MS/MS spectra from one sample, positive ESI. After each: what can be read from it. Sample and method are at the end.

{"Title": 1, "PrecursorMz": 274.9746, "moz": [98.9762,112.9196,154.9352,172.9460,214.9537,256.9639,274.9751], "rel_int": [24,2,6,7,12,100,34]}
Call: Reads as inorganic or metal-containing ion. tR 1112 s.

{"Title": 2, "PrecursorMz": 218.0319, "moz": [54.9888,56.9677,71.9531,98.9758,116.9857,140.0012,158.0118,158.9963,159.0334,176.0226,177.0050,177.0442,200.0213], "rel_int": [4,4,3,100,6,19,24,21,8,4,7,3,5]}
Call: Reads as calcium adduct ion (CaC6H12NO5+). tR 1089 s.

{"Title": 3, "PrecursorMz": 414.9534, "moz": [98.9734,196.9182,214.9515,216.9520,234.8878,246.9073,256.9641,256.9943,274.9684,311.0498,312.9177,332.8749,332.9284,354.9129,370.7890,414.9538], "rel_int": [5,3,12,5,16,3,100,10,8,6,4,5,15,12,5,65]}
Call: Reads as inorganic or metal-containing ion. A better scan would help confirm this. tR 1101 s.

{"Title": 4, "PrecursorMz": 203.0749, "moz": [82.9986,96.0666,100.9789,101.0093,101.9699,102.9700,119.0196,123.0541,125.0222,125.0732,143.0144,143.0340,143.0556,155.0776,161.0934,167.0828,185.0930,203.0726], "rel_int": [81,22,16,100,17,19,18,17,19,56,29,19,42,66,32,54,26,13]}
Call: Mass differences fit C2H4O2 to 143.0556. tR 1089 s.

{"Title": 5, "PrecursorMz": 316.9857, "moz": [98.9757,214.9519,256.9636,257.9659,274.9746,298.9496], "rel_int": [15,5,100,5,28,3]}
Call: Reads as inorganic or metal-containing ion. tR 1098 s.

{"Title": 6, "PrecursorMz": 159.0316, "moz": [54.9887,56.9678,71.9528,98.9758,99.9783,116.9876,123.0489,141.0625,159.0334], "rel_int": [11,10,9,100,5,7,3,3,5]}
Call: Reads as inorganic or metal-containing ion. tR 1092 s.

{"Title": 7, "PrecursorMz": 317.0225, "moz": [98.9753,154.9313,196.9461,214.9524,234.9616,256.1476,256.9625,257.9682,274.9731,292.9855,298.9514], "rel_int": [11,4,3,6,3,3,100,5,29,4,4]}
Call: Reads as inorganic or metal-containing ion. tR 1088 s.

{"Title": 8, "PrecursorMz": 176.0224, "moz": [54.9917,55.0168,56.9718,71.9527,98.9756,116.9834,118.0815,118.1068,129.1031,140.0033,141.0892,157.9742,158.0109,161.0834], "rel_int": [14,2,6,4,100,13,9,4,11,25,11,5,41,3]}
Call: Reads as calcium adduct ion (CaC4H10NO4+). tR 1089 s.

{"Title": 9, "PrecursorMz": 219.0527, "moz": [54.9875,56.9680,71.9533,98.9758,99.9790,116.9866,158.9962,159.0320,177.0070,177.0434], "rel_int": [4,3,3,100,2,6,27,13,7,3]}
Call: Reads as metal adduct ion. tR 1103 s.

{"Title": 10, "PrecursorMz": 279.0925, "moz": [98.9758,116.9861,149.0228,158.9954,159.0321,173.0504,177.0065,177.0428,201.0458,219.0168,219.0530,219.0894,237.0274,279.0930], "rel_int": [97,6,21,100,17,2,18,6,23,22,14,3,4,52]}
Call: The ion is C18H16OP+. Some main peaks are unassigned, so the spectrum may be mixed. tR 1109 s.

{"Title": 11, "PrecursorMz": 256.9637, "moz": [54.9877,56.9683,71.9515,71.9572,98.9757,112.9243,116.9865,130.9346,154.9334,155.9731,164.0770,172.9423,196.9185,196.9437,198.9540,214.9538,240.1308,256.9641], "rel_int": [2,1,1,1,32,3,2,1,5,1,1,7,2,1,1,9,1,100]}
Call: Reads as inorganic or metal-containing ion. tR 1111 s.

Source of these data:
Species: Homo sapiens
Material: vitreous body
Clinical group: epiretinal membrane
Method: positive mode
Project: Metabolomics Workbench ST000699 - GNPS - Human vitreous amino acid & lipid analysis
